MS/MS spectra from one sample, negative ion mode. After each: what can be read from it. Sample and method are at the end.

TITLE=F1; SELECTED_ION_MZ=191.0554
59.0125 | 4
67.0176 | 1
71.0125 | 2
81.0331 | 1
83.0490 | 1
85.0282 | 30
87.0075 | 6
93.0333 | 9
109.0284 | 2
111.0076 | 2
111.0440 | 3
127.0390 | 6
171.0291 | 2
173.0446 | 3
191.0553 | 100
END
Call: Best ion formula, uncertain: C7H11O6-. The call may need more than this one scan. CE 27.5.

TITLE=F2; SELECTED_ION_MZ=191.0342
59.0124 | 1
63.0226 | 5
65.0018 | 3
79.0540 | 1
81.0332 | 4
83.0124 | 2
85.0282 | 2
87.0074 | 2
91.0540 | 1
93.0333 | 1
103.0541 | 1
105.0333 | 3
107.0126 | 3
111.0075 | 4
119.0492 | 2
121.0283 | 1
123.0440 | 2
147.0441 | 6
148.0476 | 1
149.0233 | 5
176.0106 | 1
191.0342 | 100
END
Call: Mass differences fit C2H2O to 149.0233, CO2 to 147.0441, C3H2O3 to 105.0333. CE 27.5.

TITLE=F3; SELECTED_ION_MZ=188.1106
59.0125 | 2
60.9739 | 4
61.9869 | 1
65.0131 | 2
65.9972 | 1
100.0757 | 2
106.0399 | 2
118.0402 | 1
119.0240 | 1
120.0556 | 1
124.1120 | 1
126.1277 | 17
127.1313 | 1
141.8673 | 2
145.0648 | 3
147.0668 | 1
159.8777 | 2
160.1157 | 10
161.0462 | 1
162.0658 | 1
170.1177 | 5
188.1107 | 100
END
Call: Mass differences fit CO to 160.1157. CE 27.5.

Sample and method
Species named by the depositors: Hemerocallis fulva
MS platform: Q Exactive
Title: Reference metabolome of Hemerocallis fulva, several tissues, redundant spectra removed
